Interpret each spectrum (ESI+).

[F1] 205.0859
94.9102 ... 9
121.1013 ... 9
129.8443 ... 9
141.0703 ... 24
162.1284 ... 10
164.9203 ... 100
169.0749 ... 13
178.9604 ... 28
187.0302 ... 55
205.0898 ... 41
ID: Best ion formula, uncertain: C12H13O3+. This scan alone may not settle the call. Eluted at 736 s.

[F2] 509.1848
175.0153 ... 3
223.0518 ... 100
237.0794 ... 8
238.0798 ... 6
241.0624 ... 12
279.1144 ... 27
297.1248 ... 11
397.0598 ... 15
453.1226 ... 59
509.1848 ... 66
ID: Likely metal adduct ion. Eluted at 741 s.

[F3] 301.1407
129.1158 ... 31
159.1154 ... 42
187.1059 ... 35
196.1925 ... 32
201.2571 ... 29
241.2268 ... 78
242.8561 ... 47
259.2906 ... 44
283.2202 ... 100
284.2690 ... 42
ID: Best ion formula, uncertain: C16H22NaO4+. This scan alone may not settle the call. Some main peaks are unassigned, so the spectrum may be mixed. Eluted at 702 s.

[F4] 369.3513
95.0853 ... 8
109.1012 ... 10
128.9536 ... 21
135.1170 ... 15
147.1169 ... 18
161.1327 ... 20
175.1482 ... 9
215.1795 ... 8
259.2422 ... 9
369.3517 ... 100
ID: Tentatively Cholesterol, CC(C)CCCC(C)C1CCC2C3CC=C4CC(O)CCC4(C)C3CCC12C (C27H46O, [M+H-H2O]+). Class: Steroids and steroid derivatives. Eluted at 797 s.
Chance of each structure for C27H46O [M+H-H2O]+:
- 0.61 Cholesterol, CC(C)CCCC(C)C1CCC2C3CC=C4CC(O)CCC4(C)C3CCC12C
- 0.39 not listed
Peaks:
- 369.3517 C27H45+ precursor
- 259.2422 C19H31+
- 215.1795 C16H23+
- 175.1482 C13H19+
- 161.1327 C12H17+
- 147.1169 C11H15+
- 135.1170 C10H15+
- 109.1012 C8H13+
- 95.0853 C7H11+

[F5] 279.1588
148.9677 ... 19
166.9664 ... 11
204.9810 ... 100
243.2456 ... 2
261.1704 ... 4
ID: Best ion formula, uncertain: C16H23O4+. Some main peaks are unassigned, so the spectrum may be mixed. Eluted at 693 s.

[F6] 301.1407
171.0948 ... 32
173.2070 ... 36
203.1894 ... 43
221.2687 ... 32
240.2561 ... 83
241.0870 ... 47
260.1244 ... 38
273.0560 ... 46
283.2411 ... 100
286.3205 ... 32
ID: Composition C16H22NaO4+; not identified further. Another ion of the same compound would help confirm this. Some main peaks are unassigned, so the spectrum may be mixed. Eluted at 804 s.

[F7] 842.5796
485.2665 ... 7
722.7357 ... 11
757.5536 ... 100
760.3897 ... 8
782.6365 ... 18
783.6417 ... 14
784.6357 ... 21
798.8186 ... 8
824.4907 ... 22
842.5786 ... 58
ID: Best ion formula, uncertain: C50H76N5O6+. Another ion of the same compound would help confirm this. Eluted at 861 s.
Peaks:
- 842.5786 C50H76N5O6+ precursor
- 757.5536 C48H73N2O5+ (C2H3N3O lost)

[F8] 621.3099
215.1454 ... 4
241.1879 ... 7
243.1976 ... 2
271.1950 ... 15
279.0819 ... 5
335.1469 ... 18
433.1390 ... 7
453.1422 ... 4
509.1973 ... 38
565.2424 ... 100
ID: Composition C33H51O7P2+; not identified further. This scan alone may not settle the call. Eluted at 745 s.

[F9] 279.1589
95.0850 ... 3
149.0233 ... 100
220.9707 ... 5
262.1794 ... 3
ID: Likely formula C16H22O4 ([M+H]+, ion C16H23O4+). Class: Benzene and substituted derivatives. Eluted at 765 s.
Chance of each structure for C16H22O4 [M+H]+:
- 0.30 Dibutyl phthalate, CCCCOC(=O)c1ccccc1C(=O)OCCCC
- 0.11 Diisobutyl phthalate, CC(C)COC(=O)c1ccccc1C(=O)OCC(C)C
- 0.08 MEHP, CCCCC(CC)COC(=O)c1ccccc1C(=O)O
- 0.05 Octyl hydrogen phthalate, CCCCCCCCOC(=O)c1ccccc1C(=O)O
- 0.46 not listed
Peaks:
- 149.0233 C8H5O3+

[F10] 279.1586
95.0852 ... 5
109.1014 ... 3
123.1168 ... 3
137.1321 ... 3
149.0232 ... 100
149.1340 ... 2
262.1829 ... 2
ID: [M+H]+ of C16H22O4; a weak lead is Dibutyl phthalate, CCCCOC(=O)c1ccccc1C(=O)OCCCC or something close to it. Class: Benzene and substituted derivatives. Eluted at 650 s.
Chance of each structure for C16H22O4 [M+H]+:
- 0.52 Dibutyl phthalate, CCCCOC(=O)c1ccccc1C(=O)OCCCC
- 0.07 Diisobutyl phthalate, CC(C)COC(=O)c1ccccc1C(=O)OCC(C)C
- 0.05 MEHP, CCCCC(CC)COC(=O)c1ccccc1C(=O)O
- 0.36 not listed
Peaks:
- 149.0232 C8H5O3+
- 95.0852 C7H11+

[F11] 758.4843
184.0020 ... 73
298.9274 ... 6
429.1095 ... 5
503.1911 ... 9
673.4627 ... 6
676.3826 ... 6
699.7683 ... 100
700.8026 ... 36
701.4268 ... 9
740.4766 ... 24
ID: Best ion formula, uncertain: C44H64N5O6+. Another ion of the same compound would help confirm this. Eluted at 648 s.

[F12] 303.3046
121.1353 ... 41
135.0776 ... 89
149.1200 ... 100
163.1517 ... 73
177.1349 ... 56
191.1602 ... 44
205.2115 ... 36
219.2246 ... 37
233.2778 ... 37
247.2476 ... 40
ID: Composition C22H39+; not identified further. This scan alone may not settle the call. Some main peaks are unassigned, so the spectrum may be mixed. Eluted at 845 s.

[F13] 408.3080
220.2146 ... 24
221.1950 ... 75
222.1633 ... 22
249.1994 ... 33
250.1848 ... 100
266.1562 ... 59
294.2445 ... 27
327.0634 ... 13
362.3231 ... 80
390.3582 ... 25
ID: Best ion formula, uncertain: C24H42NO4+. This scan alone may not settle the call. Some main peaks are unassigned, so the spectrum may be mixed. Eluted at 628 s.

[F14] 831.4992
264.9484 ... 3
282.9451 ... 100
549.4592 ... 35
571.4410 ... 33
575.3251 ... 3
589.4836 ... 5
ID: Likely the lipid PI 32:1 (C41H77O13P, [M+Na]+). This scan alone may not settle the call. Eluted at 887 s.
Peaks:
- 589.4836 C37H65O5+
- 282.9451 C4H5NaO11P+

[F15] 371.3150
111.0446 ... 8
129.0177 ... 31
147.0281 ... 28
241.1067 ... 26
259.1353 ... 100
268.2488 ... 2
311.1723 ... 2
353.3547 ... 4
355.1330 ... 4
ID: Best ion formula, uncertain: C22H43O4+. Some main peaks are unassigned, so the spectrum may be mixed. Eluted at 727 s.

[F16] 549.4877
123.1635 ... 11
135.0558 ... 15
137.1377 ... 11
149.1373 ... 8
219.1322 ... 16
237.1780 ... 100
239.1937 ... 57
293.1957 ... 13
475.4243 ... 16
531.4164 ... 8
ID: Composition C35H65O4+; not identified further. This scan alone may not settle the call. Eluted at 886 s.

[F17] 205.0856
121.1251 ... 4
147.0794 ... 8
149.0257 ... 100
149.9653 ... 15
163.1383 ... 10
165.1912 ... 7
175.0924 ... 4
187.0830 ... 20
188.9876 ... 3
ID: Best ion formula, uncertain: C12H13O3+. Some main peaks are unassigned, so the spectrum may be mixed. Eluted at 631 s.

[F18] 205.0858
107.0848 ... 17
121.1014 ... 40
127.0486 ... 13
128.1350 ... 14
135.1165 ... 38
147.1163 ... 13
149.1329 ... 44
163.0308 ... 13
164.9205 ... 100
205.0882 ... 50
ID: Best ion formula, uncertain: C12H13O3+. This scan alone may not settle the call. Eluted at 845 s.

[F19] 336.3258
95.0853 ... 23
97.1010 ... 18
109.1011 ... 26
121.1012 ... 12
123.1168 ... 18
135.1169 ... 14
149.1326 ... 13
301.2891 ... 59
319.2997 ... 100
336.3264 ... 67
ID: Composition C22H42NO+; not identified further. Eluted at 729 s.
Peaks:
- 336.3264 C22H42NO+ precursor
- 319.2997 C22H39O+ (NH3 lost)
- 301.2891 C22H37+ (H2O + NH3 lost)
- 149.1326 C11H17+
- 135.1169 C10H15+
- 123.1168 C9H15+
- 121.1012 C9H13+
- 109.1011 C8H13+
- 97.1010 C7H13+
- 95.0853 C7H11+

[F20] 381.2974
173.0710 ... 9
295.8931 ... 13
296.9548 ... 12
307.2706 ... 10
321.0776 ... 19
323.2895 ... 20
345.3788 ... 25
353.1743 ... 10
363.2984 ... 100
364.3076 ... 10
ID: Best ion formula, uncertain: C21H42NaO4+. Another ion of the same compound would help confirm this. Some main peaks are unassigned, so the spectrum may be mixed. Eluted at 716 s.

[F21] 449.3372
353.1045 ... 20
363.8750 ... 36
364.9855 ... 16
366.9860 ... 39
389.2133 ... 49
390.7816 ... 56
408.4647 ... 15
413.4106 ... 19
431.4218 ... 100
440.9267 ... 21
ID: Best ion formula, uncertain: C26H45N2O4+. This scan alone may not settle the call. Some main peaks are unassigned, so the spectrum may be mixed. Eluted at 795 s.

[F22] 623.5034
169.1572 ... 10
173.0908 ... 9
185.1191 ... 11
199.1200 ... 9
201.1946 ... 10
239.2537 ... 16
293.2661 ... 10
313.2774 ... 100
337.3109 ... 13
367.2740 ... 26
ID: Composition C41H67O4+; not identified further. This scan alone may not settle the call. Some main peaks are unassigned, so the spectrum may be mixed. Eluted at 880 s.

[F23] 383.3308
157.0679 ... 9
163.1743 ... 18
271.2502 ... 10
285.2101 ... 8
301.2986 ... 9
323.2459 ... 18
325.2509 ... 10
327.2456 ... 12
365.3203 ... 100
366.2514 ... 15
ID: Best ion formula, uncertain: C27H43O+. Class: Steroids and steroid derivatives. Eluted at 857 s.
Chance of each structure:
- 0.47 7-dehydrodesmosterol, CC(C)=CCCC(C)C1CCC2C3=CC=C4CC(O)CCC4(C)C3CCC21C as [M+H]+
- 0.05 CC(C)CCCC(C)C1CCC2C3=CC=C4CC(O)CCC4(C)C3=CCC21C as [M+H]+
- 0.04 cholesta-5,7-dien-3beta,24S-diol, CC(C)C(O)CCC(C)C1CCC2C3=CC=C4CC(O)CCC4(C)C3CCC21C as [M+H-H2O]+
- 0.44 not listed
Peaks:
- 365.3203 C27H41+ (H2O lost)

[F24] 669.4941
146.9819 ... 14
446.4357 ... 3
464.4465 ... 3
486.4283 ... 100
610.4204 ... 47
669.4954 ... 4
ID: A weak lead: SM 30:1;O2, C35H71N2O6P, [M+Na]+. Eluted at 818 s.
Peaks:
- 669.4954 C35H71N2NaO6P+ precursor
- 610.4204 C32H62NNaO6P+ (C3H9N lost)
- 146.9819 C2H5NaO4P+

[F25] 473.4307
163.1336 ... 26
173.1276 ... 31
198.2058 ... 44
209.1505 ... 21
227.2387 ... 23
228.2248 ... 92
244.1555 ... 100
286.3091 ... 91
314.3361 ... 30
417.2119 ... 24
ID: Best ion formula, uncertain: C27H57N2O4+. Eluted at 627 s.

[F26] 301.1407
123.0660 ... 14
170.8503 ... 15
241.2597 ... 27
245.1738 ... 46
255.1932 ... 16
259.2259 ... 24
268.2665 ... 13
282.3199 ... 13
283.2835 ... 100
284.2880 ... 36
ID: Composition C16H22NaO4+; not identified further. Another ion of the same compound would help confirm this. Some main peaks are unassigned, so the spectrum may be mixed. Eluted at 666 s.

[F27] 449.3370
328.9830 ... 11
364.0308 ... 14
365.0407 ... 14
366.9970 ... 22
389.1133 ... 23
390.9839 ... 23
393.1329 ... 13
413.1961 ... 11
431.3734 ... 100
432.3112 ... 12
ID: Best ion formula, uncertain: C26H45N2O4+. This scan alone may not settle the call. Some main peaks are unassigned, so the spectrum may be mixed. Eluted at 694 s.

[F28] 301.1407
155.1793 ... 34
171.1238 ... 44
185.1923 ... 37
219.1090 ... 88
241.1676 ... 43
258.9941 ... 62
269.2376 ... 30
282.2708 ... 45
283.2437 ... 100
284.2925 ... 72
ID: Best ion formula, uncertain: C16H22NaO4+. This scan alone may not settle the call. Some main peaks are unassigned, so the spectrum may be mixed. Eluted at 758 s.

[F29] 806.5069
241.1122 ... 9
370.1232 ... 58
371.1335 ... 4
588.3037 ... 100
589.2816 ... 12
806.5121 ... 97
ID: Likely formula C48H69N3O6 ([M+Na]+, ion C48H69N3NaO6+). Class: Benzene and substituted derivatives. This scan alone may not settle the call. Eluted at 866 s.
Chance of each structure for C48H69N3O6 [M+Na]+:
- 0.30 Irganox 3114, CC(C)(C)c1cc(Cn2c(=O)n(Cc3cc(C(C)(C)C)c(O)c(C(C)(C)C)c3)c(=O)n(Cc3cc(C(C)(C)C)c(O)c(C(C)(C)C)c3)c2=O)cc(C(C)(C)C)c1O
- 0.70 not listed
Peaks:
- 806.5121 C48H69N3NaO6+ precursor
- 588.3037 C32H43N3NaO6+
- 370.1232 C27H16NO+

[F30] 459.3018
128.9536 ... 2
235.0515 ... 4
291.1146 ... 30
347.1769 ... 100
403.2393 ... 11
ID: Best ion formula, uncertain: C28H44O3P+. Class: Benzene and substituted derivatives. Eluted at 785 s.
Chance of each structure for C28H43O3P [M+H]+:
- 0.45 bis(2,4-ditert-butylphenyl) hydrogen phosphite, CC(C)(C)c1ccc(OP(O)Oc2ccc(C(C)(C)C)cc2C(C)(C)C)c(C(C)(C)C)c1
- 0.55 not listed
Peaks:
- 403.2393 C24H36O3P+ (C4H8 lost)
- 347.1769 C20H28O3P+
- 291.1146 C16H20O3P+

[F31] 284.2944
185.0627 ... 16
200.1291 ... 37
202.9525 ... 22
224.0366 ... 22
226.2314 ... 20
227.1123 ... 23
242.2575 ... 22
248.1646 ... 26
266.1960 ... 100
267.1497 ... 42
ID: Best ion formula, uncertain: C18H38NO+. Eluted at 690 s.

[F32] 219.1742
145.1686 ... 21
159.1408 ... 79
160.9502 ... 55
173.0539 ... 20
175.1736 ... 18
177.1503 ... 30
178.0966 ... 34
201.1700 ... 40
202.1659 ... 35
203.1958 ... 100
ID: Best ion formula, uncertain: C15H23O+. This scan alone may not settle the call. Some main peaks are unassigned, so the spectrum may be mixed. Eluted at 877 s.

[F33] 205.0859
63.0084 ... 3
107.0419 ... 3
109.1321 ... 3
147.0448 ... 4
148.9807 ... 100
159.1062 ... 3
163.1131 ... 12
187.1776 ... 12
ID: Best ion formula, uncertain: C12H13O3+. This scan alone may not settle the call. Some main peaks are unassigned, so the spectrum may be mixed. Eluted at 779 s.

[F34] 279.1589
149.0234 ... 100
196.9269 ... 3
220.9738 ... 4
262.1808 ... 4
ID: Likely formula C16H22O4 ([M+H]+, ion C16H23O4+). Class: Benzene and substituted derivatives. Eluted at 822 s.
Chance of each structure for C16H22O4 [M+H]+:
- 0.30 Dibutyl phthalate, CCCCOC(=O)c1ccccc1C(=O)OCCCC
- 0.11 Diisobutyl phthalate, CC(C)COC(=O)c1ccccc1C(=O)OCC(C)C
- 0.08 MEHP, CCCCC(CC)COC(=O)c1ccccc1C(=O)O
- 0.05 Octyl hydrogen phthalate, CCCCCCCCOC(=O)c1ccccc1C(=O)O
- 0.46 not listed
Peaks:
- 149.0234 C8H5O3+

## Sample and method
Species: Homo sapiens
Acquired on: LTQ Velos ETD
Method: LC-MS/MS lipidomics, positive mode
Material: blood plasma
Clinical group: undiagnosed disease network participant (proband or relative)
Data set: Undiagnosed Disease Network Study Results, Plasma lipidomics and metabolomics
